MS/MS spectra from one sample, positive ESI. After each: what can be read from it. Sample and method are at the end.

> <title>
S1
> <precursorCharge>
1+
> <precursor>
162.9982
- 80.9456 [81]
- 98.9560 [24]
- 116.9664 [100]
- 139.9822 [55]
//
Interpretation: Likely inorganic or metal-containing ion. Observed at 267 s.

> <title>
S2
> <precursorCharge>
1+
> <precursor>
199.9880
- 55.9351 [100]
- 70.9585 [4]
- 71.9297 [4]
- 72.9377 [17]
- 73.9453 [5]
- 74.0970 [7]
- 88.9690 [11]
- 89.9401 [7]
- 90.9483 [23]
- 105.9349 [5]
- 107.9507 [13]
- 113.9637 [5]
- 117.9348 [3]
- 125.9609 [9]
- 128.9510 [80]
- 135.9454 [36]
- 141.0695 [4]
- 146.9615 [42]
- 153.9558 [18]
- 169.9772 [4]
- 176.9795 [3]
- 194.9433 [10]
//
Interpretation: Likely inorganic or metal-containing ion. Observed at 268 s.

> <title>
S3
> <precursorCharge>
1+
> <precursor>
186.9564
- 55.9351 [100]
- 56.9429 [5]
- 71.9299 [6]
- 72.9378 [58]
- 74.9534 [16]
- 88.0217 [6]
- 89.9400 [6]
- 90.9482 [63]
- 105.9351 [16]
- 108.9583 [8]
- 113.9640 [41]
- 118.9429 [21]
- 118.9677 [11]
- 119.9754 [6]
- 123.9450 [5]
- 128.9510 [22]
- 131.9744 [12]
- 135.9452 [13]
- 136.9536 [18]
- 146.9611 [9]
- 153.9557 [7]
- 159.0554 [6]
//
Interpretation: Likely inorganic or metal-containing ion. Observed at 269 s.

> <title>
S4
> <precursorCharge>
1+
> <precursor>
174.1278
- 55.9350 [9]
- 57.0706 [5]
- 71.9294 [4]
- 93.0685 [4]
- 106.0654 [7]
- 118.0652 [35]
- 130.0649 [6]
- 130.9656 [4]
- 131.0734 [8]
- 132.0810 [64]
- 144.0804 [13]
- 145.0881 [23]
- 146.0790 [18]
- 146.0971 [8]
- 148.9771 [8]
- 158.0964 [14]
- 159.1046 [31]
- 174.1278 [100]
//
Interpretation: [M+H]+ of C12H15N, probably 2,2,4-Trimethyl-1,2-dihydroquinoline, CC1=CC(C)(C)Nc2ccccc21. Likely class: Quinolines and derivatives. Observed at 269 s.
Assigned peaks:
174.1278 C12H16N+ precursor
159.1046 C11H13N+•
158.0964 C11H12N+
146.0971 C10H12N+
145.0881 C10H11N+•
144.0804 C10H10N+
132.0810 C9H10N+
131.0734 C9H9N+•
130.0649 C9H8N+
118.0652 C8H8N+
106.0654 C7H8N+
57.0706 C4H9+
Candidates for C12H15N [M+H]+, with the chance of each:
0.88 2,2,4-Trimethyl-1,2-dihydroquinoline, CC1=CC(C)(C)Nc2ccccc21
0.12 something else

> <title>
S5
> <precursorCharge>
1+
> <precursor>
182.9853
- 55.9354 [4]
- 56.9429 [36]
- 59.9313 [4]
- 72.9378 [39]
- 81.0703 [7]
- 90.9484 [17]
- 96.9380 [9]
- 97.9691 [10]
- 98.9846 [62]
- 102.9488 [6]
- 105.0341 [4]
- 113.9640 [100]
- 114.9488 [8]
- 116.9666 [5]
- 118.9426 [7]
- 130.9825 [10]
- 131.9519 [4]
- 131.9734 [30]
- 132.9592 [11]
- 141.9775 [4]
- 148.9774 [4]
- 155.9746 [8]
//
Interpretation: Likely inorganic or metal-containing ion. Observed at 270 s.

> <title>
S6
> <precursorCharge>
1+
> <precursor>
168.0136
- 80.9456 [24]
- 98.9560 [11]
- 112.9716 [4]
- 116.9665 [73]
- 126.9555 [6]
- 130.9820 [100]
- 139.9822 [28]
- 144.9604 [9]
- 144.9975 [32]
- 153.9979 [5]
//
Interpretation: Likely inorganic or metal-containing ion. Observed at 270 s.

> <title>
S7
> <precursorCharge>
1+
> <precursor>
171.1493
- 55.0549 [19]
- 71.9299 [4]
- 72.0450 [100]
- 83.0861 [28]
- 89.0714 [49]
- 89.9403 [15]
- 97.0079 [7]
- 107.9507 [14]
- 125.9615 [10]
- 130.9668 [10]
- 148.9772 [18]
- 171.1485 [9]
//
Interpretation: [M+H]+ of C9H18N2O; best candidate, uncertain: 3-Cyclohexyl-1,1-dimethylurea, CN(C)C(=O)NC1CCCCC1. Observed at 271 s.
Assigned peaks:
171.1485 C9H19N2O+ precursor
89.0714 C3H9N2O+
83.0861 C6H11+
72.0450 C3H6NO+
55.0549 C4H7+
Candidates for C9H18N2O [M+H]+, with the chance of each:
0.54 3-Cyclohexyl-1,1-dimethylurea, CN(C)C(=O)NC1CCCCC1
0.46 something else

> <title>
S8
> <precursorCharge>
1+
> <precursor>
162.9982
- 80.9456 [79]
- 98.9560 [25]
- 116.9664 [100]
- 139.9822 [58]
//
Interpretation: Likely inorganic or metal-containing ion. Observed at 272 s.

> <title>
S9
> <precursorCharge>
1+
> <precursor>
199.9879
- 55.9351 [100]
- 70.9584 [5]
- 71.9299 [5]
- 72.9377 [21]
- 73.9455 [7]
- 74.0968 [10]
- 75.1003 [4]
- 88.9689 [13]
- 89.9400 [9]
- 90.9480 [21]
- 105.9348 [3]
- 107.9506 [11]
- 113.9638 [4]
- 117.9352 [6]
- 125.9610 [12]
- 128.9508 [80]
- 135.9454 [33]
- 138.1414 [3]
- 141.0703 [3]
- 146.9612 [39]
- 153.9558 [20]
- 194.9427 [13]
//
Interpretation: Likely inorganic or metal-containing ion. Observed at 273 s.

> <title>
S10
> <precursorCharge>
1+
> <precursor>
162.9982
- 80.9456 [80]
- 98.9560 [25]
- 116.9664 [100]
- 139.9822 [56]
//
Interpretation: Likely inorganic or metal-containing ion. Observed at 278 s.

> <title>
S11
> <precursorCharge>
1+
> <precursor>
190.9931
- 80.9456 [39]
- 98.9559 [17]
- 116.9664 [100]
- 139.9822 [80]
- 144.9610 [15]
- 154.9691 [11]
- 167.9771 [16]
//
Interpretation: Likely inorganic or metal-containing ion. Observed at 278 s.

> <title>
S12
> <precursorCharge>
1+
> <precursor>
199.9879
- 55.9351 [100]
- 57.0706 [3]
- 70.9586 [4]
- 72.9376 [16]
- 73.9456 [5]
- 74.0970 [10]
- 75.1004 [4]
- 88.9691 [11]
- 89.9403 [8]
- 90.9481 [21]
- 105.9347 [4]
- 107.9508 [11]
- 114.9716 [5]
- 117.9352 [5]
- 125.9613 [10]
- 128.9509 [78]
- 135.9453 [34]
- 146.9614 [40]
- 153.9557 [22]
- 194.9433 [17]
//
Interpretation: Likely inorganic or metal-containing ion. Observed at 279 s.

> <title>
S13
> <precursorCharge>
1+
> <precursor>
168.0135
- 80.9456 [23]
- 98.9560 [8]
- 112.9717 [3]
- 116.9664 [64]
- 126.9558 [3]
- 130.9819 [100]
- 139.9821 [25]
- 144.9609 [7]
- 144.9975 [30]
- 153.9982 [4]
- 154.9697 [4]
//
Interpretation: Likely inorganic or metal-containing ion. Observed at 279 s.

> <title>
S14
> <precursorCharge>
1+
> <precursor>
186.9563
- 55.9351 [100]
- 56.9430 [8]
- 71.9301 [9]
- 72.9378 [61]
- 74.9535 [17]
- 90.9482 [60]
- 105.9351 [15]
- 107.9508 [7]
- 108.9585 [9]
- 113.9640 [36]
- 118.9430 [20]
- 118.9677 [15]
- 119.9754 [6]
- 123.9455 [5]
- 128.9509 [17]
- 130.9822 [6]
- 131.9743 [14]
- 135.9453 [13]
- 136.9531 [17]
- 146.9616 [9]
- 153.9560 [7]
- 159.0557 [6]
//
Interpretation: Likely inorganic or metal-containing ion. Observed at 280 s.

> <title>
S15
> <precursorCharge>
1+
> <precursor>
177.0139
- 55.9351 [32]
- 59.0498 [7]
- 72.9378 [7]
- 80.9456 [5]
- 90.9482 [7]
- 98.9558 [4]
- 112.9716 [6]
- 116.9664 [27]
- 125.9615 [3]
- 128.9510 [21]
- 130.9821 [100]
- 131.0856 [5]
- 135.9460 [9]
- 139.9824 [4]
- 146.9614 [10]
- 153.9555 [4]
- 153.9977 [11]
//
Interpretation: Likely inorganic or metal-containing ion. Observed at 280 s.

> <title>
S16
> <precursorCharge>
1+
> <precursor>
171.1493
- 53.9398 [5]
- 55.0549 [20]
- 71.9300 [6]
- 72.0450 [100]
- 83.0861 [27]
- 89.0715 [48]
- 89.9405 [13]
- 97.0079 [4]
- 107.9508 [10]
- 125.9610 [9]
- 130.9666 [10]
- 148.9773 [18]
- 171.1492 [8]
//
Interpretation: [M+H]+ of C9H18N2O; best candidate, uncertain: 3-Cyclohexyl-1,1-dimethylurea, CN(C)C(=O)NC1CCCCC1. Observed at 283 s.
Assigned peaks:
171.1492 C9H19N2O+ precursor
89.0715 C3H9N2O+
83.0861 C6H11+
72.0450 C3H6NO+
55.0549 C4H7+
Candidates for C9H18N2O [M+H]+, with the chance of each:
0.54 3-Cyclohexyl-1,1-dimethylurea, CN(C)C(=O)NC1CCCCC1
0.46 something else

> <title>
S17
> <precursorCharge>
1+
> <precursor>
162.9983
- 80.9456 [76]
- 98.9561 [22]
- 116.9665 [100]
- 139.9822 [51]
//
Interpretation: Likely inorganic or metal-containing ion. Observed at 283 s.

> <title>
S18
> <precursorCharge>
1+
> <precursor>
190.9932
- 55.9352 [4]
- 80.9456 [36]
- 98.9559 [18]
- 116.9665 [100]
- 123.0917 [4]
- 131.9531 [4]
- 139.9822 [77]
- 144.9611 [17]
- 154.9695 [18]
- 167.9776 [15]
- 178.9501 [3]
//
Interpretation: Likely inorganic or metal-containing ion. Observed at 284 s.

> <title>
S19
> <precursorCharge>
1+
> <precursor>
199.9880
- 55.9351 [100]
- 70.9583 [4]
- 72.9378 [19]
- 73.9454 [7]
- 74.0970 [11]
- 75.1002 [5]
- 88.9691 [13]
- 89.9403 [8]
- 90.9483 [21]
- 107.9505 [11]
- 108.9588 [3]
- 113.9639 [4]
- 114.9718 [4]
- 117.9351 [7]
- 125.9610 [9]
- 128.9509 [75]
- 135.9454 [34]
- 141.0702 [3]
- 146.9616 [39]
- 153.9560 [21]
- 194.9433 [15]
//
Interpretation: Likely inorganic or metal-containing ion. Observed at 284 s.

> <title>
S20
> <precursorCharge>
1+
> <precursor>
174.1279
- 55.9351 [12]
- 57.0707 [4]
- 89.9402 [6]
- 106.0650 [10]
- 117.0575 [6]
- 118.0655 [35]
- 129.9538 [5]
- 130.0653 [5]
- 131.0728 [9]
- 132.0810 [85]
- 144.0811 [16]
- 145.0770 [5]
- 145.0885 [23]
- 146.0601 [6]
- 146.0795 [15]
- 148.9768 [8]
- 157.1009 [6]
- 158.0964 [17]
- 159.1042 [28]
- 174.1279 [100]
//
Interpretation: [M+H]+ of C12H15N, probably 2,2,4-Trimethyl-1,2-dihydroquinoline, CC1=CC(C)(C)Nc2ccccc21. Likely class: Quinolines and derivatives. Observed at 284 s.
Assigned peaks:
174.1279 C12H16N+ precursor
159.1042 C11H13N+•
158.0964 C11H12N+
157.1009 C12H13+
145.0885 C10H11N+•
144.0811 C10H10N+
132.0810 C9H10N+
131.0728 C9H9N+•
130.0653 C9H8N+
118.0655 C8H8N+
106.0650 C7H8N+
57.0707 C4H9+
Candidates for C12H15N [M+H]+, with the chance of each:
0.88 2,2,4-Trimethyl-1,2-dihydroquinoline, CC1=CC(C)(C)Nc2ccccc21
0.12 something else

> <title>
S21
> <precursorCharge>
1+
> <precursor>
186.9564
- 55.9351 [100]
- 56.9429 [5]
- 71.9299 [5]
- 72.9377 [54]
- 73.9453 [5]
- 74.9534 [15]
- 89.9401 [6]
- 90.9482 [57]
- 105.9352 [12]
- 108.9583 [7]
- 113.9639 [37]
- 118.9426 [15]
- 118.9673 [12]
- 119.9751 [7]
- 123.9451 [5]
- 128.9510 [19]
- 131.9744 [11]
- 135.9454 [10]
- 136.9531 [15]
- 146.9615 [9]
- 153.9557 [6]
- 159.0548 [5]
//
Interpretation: Likely inorganic or metal-containing ion. Observed at 287 s.

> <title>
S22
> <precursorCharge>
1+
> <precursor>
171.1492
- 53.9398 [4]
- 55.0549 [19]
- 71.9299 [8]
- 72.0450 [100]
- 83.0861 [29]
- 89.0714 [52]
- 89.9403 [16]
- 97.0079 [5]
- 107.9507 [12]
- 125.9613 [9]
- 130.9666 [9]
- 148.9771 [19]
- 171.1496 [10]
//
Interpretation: C9H19N2O+; most likely C9H18N2O as [M+H]+. No structure assigned. Observed at 288 s.
Assigned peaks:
171.1496 C9H19N2O+ precursor
89.0714 C3H9N2O+
83.0861 C6H11+
72.0450 C3H6NO+
55.0549 C4H7+
Candidates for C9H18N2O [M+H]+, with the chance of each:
0.49 3-Cyclohexyl-1,1-dimethylurea, CN(C)C(=O)NC1CCCCC1
0.51 something else

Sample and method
Acquired on: Q Exactive HF
Preparation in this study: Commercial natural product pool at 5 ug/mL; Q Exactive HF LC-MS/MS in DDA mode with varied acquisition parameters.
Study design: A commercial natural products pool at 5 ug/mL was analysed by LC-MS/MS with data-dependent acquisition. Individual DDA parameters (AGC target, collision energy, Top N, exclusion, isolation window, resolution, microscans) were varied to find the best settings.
Dose: 5 ug/mL
Method: DDA, NCE 50
Material: commercial natural products pool
Project: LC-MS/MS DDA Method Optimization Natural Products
